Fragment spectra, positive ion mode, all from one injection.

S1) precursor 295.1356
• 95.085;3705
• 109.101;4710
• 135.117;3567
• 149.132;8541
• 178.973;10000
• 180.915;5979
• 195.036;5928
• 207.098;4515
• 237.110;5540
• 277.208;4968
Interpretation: Low-mass fragments fit 149.132 C11H17+, 109.101 C8H13+, 95.085 C7H11+. tR 85.5 min.

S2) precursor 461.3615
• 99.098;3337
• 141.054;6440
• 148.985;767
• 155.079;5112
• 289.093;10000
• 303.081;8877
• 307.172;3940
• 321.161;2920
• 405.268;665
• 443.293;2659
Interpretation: The ion is C29H49O4+. This scan alone may not settle the call. Much of the strong signal is not assigned to this ion. tR 85.4 min.

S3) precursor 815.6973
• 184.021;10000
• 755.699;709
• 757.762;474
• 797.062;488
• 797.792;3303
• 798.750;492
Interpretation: Tentative composition C47H96N2O6P+. This scan alone may not settle the call. Much of the strong signal is not assigned to this ion. tR 85.6 min.

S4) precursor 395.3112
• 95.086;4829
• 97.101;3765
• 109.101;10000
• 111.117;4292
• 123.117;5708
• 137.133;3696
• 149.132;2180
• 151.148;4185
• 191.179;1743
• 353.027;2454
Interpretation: Low-mass fragments fit 123.117 C9H15+, 109.101 C8H13+, 95.086 C7H11+. tR 85.1 min.

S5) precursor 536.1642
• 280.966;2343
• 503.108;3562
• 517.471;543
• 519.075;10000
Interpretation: Likely siloxane background ion. This scan alone may not settle the call. tR 86.8 min.

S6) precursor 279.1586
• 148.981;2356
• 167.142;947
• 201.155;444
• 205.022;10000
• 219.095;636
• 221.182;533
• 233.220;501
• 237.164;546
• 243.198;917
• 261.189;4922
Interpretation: The ion is C16H23O4+. This scan alone may not settle the call. Much of the strong signal is not assigned to this ion. tR 86.1 min.

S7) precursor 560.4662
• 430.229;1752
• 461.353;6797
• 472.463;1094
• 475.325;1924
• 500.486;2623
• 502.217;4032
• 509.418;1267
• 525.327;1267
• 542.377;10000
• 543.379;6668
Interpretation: Tentative composition C35H62NO4+. This scan alone may not settle the call. tR 86.7 min.

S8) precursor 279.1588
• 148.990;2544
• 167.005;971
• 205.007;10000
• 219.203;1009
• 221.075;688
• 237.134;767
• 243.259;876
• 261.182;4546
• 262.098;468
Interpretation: The ion is C16H23O4+. This scan alone may not settle the call. Much of the strong signal is not assigned to this ion. tR 85.0 min.

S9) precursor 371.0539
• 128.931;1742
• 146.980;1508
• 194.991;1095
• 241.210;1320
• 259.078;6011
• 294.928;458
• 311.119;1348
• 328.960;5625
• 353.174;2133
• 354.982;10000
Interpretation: Likely metal adduct ion. This scan alone may not settle the call. tR 86.8 min.

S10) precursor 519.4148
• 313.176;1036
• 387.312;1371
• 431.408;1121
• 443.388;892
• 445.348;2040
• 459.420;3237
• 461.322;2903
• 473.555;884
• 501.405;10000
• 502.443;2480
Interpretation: Neutral losses: H2O to 501.405. Tentative composition C31H55N2O4+. tR 86.0 min.

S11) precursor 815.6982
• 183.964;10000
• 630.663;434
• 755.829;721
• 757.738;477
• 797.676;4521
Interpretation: Tentative composition C47H96N2O6P+. This scan alone may not settle the call. Much of the strong signal is not assigned to this ion. tR 86.6 min.

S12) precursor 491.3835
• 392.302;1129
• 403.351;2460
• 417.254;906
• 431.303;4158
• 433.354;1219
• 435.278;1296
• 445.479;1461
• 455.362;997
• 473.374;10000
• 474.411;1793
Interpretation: Neutral losses: H2O to 473.374. Tentative composition C29H51N2O4+. tR 85.9 min.

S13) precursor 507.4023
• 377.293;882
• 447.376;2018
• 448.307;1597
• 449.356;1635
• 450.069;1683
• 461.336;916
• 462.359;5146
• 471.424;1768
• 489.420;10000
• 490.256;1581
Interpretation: Tentative composition C31H55O5+. This scan alone may not settle the call. Much of the strong signal is not assigned to this ion. tR 85.7 min.

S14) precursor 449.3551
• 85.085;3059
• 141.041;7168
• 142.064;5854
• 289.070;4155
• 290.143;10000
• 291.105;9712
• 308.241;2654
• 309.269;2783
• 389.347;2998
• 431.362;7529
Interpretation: Low-mass fragments fit 142.064 C10H8N+. tR 86.7 min.

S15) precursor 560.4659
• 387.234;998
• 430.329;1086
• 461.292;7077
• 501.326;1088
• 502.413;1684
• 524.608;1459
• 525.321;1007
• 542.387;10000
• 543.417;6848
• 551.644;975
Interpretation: Tentative composition C35H62NO4+. This scan alone may not settle the call. Much of the strong signal is not assigned to this ion. tR 85.7 min.

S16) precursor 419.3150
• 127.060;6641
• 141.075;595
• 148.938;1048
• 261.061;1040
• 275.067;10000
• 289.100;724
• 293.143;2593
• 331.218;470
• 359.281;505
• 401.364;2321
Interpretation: Tentative composition C26H43O4+. This scan alone may not settle the call. Much of the strong signal is not assigned to this ion. tR 86.6 min.

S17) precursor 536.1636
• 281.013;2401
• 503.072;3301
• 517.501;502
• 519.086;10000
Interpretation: Likely siloxane background ion. This scan alone may not settle the call. tR 85.8 min.

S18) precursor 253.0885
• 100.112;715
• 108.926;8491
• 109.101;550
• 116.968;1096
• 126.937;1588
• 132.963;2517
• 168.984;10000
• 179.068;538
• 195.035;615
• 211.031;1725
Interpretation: Low-mass fragments fit 109.101 C8H13+. tR 86.7 min.

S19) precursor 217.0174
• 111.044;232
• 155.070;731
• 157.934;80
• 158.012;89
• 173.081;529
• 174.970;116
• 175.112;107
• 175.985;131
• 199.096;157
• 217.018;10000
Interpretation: Neutral losses: C3H6 to 174.970. Low-mass fragments fit 111.044 C6H7O2+. tR 86.2 min.

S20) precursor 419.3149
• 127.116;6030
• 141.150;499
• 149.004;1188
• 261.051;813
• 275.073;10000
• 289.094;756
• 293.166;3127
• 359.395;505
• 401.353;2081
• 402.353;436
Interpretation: Tentative composition C26H43O4+. Much of the strong signal is not assigned to this ion. tR 85.6 min.

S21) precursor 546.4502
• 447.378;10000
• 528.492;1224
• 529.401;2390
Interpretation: Tentative composition C34H60NO4+. This scan alone may not settle the call. Much of the strong signal is not assigned to this ion. tR 85.4 min.

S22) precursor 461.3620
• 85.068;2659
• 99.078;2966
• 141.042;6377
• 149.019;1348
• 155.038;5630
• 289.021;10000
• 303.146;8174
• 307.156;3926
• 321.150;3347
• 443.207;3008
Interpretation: Tentative composition C29H49O4+. This scan alone may not settle the call. Much of the strong signal is not assigned to this ion. tR 86.5 min.

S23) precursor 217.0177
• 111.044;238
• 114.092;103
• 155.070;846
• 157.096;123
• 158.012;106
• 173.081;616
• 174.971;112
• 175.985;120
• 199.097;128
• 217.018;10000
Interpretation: Neutral losses: C3H6 to 174.971. Low-mass fragments fit 111.044 C6H7O2+. tR 85.2 min.

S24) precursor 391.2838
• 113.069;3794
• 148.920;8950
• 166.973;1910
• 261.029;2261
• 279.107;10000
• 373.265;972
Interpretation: Tentative composition C24H39O4+. This scan alone may not settle the call. Much of the strong signal is not assigned to this ion. tR 85.4 min.

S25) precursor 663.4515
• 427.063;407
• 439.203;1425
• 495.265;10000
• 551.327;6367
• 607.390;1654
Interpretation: Neutral losses: C4H8 to 607.390. Likely Tris(2,4-di-tert-butylphenyl)phosphate, CC(C)(C)c1ccc(OP(=O)(Oc2ccc(C(C)(C)C)cc2C(C)(C)C)Oc2ccc(C(C)(C)C)cc2C(C)(C)C)c(C(C)(C)C)c1 (C42H63O4P, [M+H]+). tR 86.9 min.
Possible structures for C42H63O4P [M+H]+ (probability): 80% Tris(2,4-di-tert-butylphenyl)phosphate, CC(C)(C)c1ccc(OP(=O)(Oc2ccc(C(C)(C)C)cc2C(C)(C)C)Oc2ccc(C(C)(C)C)cc2C(C)(C)C)c(C(C)(C)C)c1; 4% tris(3,5-ditert-butylphenyl) phosphate, CC(C)(C)c1cc(OP(=O)(Oc2cc(C(C)(C)C)cc(C(C)(C)C)c2)Oc2cc(C(C)(C)C)cc(C(C)(C)C)c2)cc(C(C)(C)C)c1; 16% none of these

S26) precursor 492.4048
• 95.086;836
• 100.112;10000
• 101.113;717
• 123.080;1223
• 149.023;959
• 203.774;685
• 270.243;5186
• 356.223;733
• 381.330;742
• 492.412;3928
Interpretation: Tentative composition C30H54NO4+. This scan alone may not settle the call. tR 86.9 min.

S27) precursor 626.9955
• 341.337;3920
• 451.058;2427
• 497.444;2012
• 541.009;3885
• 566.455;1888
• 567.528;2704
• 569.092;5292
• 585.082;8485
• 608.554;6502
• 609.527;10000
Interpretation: Likely inorganic or metal-containing ion. This scan alone may not settle the call. tR 86.4 min.

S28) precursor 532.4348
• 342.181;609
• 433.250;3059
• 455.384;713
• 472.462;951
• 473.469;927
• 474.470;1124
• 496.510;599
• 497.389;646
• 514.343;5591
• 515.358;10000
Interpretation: Tentative composition C33H58NO4+. This scan alone may not settle the call. Much of the strong signal is not assigned to this ion. tR 87.0 min.

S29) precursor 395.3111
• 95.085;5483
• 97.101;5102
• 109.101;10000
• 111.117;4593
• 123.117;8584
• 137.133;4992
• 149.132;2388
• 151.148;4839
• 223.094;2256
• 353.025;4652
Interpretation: Low-mass fragments fit 123.117 C9H15+, 109.101 C8H13+, 95.085 C7H11+. tR 86.3 min.

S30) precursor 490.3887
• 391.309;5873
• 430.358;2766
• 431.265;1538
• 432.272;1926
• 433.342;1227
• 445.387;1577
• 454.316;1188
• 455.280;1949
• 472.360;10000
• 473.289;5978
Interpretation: Tentative composition C30H52NO4+. This scan alone may not settle the call. tR 86.1 min.

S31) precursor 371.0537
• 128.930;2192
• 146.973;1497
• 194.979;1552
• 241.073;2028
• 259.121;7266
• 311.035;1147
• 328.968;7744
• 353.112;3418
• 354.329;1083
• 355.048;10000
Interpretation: Likely metal adduct ion. This scan alone may not settle the call. tR 85.8 min.

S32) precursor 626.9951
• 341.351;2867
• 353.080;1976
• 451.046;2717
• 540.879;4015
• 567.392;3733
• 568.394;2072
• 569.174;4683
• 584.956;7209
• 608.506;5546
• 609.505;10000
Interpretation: Likely inorganic or metal-containing ion. This scan alone may not settle the call. tR 85.2 min.

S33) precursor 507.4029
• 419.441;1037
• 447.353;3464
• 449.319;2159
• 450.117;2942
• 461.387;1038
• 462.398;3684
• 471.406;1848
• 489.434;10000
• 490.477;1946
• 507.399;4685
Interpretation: Tentative composition C31H55O5+. This scan alone may not settle the call. Much of the strong signal is not assigned to this ion. tR 87.0 min.

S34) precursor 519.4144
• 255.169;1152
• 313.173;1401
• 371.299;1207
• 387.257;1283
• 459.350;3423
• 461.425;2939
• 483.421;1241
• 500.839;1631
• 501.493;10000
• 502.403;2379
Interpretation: Tentative composition C31H55N2O4+. This scan alone may not settle the call. tR 87.0 min.

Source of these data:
Organism or sample type: Mus musculus
Acquired on: LTQ Orbitrap Velos Pro
Study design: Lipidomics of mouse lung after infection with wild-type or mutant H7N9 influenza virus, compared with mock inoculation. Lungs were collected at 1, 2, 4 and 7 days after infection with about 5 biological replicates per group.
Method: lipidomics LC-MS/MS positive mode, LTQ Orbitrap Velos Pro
Time: 1 days
Material: lung
Data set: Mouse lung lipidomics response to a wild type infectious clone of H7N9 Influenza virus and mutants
